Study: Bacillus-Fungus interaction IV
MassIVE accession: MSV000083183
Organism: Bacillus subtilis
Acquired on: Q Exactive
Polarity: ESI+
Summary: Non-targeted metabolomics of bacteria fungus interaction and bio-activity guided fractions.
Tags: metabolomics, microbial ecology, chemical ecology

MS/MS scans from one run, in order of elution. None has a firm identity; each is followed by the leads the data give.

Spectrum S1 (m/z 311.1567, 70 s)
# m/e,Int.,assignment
311.1577,100,C13H24N2NaO5+ (precursor)
293.1475,10,C13H22N2NaO4+ (H2O lost)
275.1364,4,
222.0971,2,
212.0529,3,C7H11NNaO5+ (C6H13N lost)
210.1104,2,C9H17NNaO3+
207.9060,2,
182.0809,12,C9H12NO3+
165.0545,10,C9H9O3+
158.8111,2,
153.0164,2,C5H6NaO4+
136.0760,13,C8H10NO+
102.0551,2,C4H8NO2+
Assignment: Ion formula probably C13H24N2NaO5+. (p = 0.59)

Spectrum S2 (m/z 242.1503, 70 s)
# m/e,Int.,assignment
242.1476,3,C11H20N3O3+ (precursor)
237.0919,3,
225.1599,3,
225.1236,94,C11H17N2O3+ (NH3 lost)
197.1286,100,C10H17N2O2+ (CH3NO lost)
169.1338,2,
141.0659,10,C6H9N2O2+
129.0660,21,C5H9N2O2+
113.9638,3,
86.0966,76,C5H12N+
84.0446,33,C4H6NO+
Assignment: Tentatively CC(C)CC1NC(=O)C(CCC(N)=O)NC1=O or a related isomer (C11H19N3O3, [M+H]+). Likely class: Carboxylic acids and derivatives. (p = 0.64).
Ranked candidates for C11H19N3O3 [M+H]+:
- CC(C)CC1NC(=O)C(CCC(N)=O)NC1=O, p=0.64
- 3-(5-butan-2-yl-3,6-dioxopiperazin-2-yl)propanamide, CCC(C)C1NC(=O)C(CCC(N)=O)NC1=O (in silico), p=0.03
- something else, p=0.33

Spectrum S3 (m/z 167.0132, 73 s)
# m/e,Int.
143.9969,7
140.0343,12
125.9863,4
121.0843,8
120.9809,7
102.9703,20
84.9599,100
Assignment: Likely calcium adduct ion: CaC5H7N2O2+. (p = 0.86)

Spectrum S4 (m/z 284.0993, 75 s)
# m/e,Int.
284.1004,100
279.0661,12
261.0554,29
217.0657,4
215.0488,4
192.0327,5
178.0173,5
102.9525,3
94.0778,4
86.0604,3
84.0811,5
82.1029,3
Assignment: Fragments with one fitting formula: 86.0604 C4H8NO+, 84.0811 C5H10N+.

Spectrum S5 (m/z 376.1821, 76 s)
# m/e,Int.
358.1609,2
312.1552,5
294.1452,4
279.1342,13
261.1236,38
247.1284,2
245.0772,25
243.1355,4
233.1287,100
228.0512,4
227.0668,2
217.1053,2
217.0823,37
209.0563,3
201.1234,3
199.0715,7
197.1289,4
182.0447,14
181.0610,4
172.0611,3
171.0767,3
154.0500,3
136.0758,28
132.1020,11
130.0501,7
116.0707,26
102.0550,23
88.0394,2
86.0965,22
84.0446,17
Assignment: Fragments with one fitting formula: 136.0758 C8H10NO+, 132.1020 C6H14NO2+, 130.0501 C5H8NO3+, 116.0707 C5H10NO2+, 102.0550 C4H8NO2+, 86.0965 C5H12N+, 84.0446 C4H6NO+.

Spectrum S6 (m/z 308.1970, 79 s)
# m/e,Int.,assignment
308.1965,100,C16H26N3O3+ (precursor)
303.0873,27,
285.0757,7,
262.0601,4,
261.9715,4,
248.9385,4,
227.1393,7,C11H19N2O3+ (C5H7N lost)
211.1065,7,
170.0813,51,C8H12NO3+
148.1117,5,C10H14N+
146.0123,3,
139.1231,19,C8H15N2+
138.0527,3,
120.0809,100,C8H10N+
94.0651,11,C6H8N+
84.0809,4,C5H10N+
Assignment: Ion formula probably C16H26N3O3+. This scan alone may not settle the call. (p = 0.74)

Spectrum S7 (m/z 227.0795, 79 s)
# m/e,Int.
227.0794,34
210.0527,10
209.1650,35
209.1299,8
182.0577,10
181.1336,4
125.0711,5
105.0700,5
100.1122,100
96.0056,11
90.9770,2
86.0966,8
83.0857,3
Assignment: Composition C11H12N2NaO2+; not identified further. Some main peaks are unassigned, so the spectrum may be mixed.

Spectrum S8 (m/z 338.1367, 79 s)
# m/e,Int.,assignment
306.1564,7,
302.1142,3,
292.1307,2,
290.2167,2,
281.1121,3,
274.1181,25,C14H16N3O3+ (CH2O2 + H2O lost)
261.1338,4,
223.1087,7,C11H15N2O3+
195.1131,11,C10H15N2O2+
180.0770,21,C8H10N3O2+
177.1025,9,C10H13N2O+
174.0399,4,
173.0558,18,C6H9N2O4+
167.9095,2,
166.0865,71,C9H12NO2+
145.0609,26,C5H9N2O3+
132.0803,2,
127.0503,20,C5H7N2O2+
120.0809,100,C8H10N+
100.0394,4,
99.0548,3,
84.0445,4,
Assignment: Tentatively Asp-Gly-Phe, NC(CC(=O)O)C(=O)NCC(=O)NC(Cc1ccccc1)C(=O)O or a related isomer (C15H19N3O6, [M+H]+). (p = 0.50)

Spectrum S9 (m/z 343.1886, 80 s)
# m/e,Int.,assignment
343.1881,100,C17H23N6O2+ (precursor)
326.1614,15,C17H20N5O2+ (NH3 lost)
309.1433,1,
298.3694,1,
298.1652,2,
284.1395,59,C16H18N3O2+ (CH5N3 lost)
283.1556,8,C16H19N4O+ (CH4N2O lost)
267.1339,1,
256.1461,2,
239.1177,3,C15H15N2O+
212.1064,2,
212.0518,1,
197.1031,3,C8H13N4O2+
195.0877,1,
170.0600,7,C11H8NO+
163.0759,5,C10H11O2+
155.0816,20,C7H11N2O2+
153.0660,10,C7H9N2O2+
152.0818,1,
132.0809,6,C9H10N+
130.0652,21,C9H8N+
115.0866,3,C5H11N2O+
112.0867,1,
105.0336,3,C7H5O+
86.0965,2,
Assignment: Tentatively NC(N)=NCCCC1NC(=O)C(Cc2c[nH]c3ccccc23)NC1=O or a related isomer (C17H22N6O2, [M+H]+). Likely class: Indoles and derivatives. (p = 0.55).
Ranked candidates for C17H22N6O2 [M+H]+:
- NC(N)=NCCCC1NC(=O)C(Cc2c[nH]c3ccccc23)NC1=O, p=0.55
- something else, p=0.45

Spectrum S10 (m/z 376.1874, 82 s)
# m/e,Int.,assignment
376.1921,5,
312.1557,3,
294.1466,2,
279.1344,13,C14H19N2O4+ (C5H7NO lost)
261.1235,38,C14H17N2O3+
245.0773,7,
233.1287,100,C13H17N2O2+
217.1078,2,
217.0822,10,C8H13N2O5+
199.0715,2,
182.0456,4,
181.0607,2,
136.0758,28,C8H10NO+
132.1022,5,C6H14NO2+
116.0707,27,C5H10NO2+
102.0550,5,C4H8NO2+
86.0966,10,C5H12N+
84.0446,4,C4H6NO+
Assignment: Likely Pro-Tyr-Pro, O=C(NC(Cc1ccc(O)cc1)C(=O)N1CCCC1C(=O)O)C1CCCN1 or a close isomer (C19H25N3O5, [M+H]+). (p = 0.71).
Ranked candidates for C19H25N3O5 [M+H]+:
- Pro-Tyr-Pro, O=C(NC(Cc1ccc(O)cc1)C(=O)N1CCCC1C(=O)O)C1CCCN1, p=0.71
- something else, p=0.29

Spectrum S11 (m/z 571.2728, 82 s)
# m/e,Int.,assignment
540.8593,3,
434.1593,3,
367.1602,7,
342.6693,3,
339.1666,5,
311.1574,26,
286.1043,8,C11H16N3O6+
268.0934,19,C11H14N3O5+
240.0985,5,C10H14N3O4+
187.1079,100,C8H15N2O3+
185.0567,4,
113.8464,3,
111.0895,3,
Assignment: Ion C24H39N6O10+, likely [M+H]+ of C24H38N6O10; structure open. (p = 0.81)

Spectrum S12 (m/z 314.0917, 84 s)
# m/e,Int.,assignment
163.0426,28,C6H11O3S+ (piece *C1OC(CSC)C(O)C1O)
152.0569,100,C5H6N5O+ protonated guanine
145.0322,22,C6H9O2S+
103.0214,5,C4H7OS+
97.0286,13,C5H5O2+
86.0965,3,
84.0812,2,
75.0266,9,C3H7S+
Assignment: Likely CSCC1OC(n2cnc3c(=O)[nH]c(N)nc32)C(O)C1O (C11H15N5O4S, [M+H]+). Likely class: 5'-deoxyribonucleosides. (p = 0.75).
Ranked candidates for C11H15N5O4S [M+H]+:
- CSCC1OC(n2cnc3c(=O)[nH]c(N)nc32)C(O)C1O, p=0.75
- something else, p=0.25

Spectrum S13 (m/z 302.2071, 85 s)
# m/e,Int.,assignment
302.2082,13,C14H28N3O4+ (precursor)
284.1975,2,
261.1238,51,
233.1284,4,
189.1238,7,C8H17N2O3+
171.1130,31,C8H15N2O2+
155.0817,4,C7H11N2O2+
153.1026,11,C8H13N2O+
136.0758,18,C8H10NO+
132.1019,3,
129.1023,100,C6H13N2O+
116.0710,4,
112.0758,2,
107.0492,6,C7H7O+
98.0602,2,
86.0966,4,C5H12N+
84.0811,16,C5H10N+
Assignment: Ion C14H28N3O4+, likely [M+H]+ of C14H27N3O4; structure open. Likely class: Carboxylic acids and derivatives. (p = 0.97).
Ranked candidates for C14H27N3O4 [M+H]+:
- CC(=O)NC(CCCCN)C(=O)NC(CC(C)C)C(=O)O (in silico), p=0.08
- CCC(C)C(NC(=O)C(CCCCN)NC(C)=O)C(=O)O (in silico), p=0.03
- something else, p=0.89

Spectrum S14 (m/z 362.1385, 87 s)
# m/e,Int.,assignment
339.1146,5,
334.0549,4,
247.0753,3,
219.0802,29,C8H15N2O3S+
185.0562,4,
171.0765,44,C7H11N2O3+
159.0589,2,
154.0501,3,
153.0659,6,C7H9N2O2+
132.1021,3,
116.0707,100,C5H10NO2+
104.0531,6,C4H10NS+
88.0393,3,
86.0965,7,C5H12N+
Assignment: Tentatively Asp-Met-Pro, CSCCC(NC(=O)C(N)CC(=O)O)C(=O)N1CCCC1C(=O)O or a related isomer (C14H23N3O6S, [M+H]+). (p = 0.53).
Ranked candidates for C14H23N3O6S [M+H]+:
- Asp-Met-Pro, CSCCC(NC(=O)C(N)CC(=O)O)C(=O)N1CCCC1C(=O)O, p=0.41
- Met-Asp-Pro, CSCCC(N)C(=O)NC(CC(=O)O)C(=O)N1CCCC1C(=O)O, p=0.04
- something else, p=0.55

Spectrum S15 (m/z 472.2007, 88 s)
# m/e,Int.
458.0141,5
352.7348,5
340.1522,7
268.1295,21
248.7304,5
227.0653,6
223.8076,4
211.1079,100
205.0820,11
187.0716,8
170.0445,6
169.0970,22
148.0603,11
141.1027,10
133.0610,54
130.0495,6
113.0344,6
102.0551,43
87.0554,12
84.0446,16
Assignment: Fragments with one fitting formula: 141.1027 C7H13N2O+, 130.0495 C5H8NO3+, 113.0344 C4H5N2O2+, 102.0551 C4H8NO2+, 87.0554 C3H7N2O+, 84.0446 C4H6NO+.
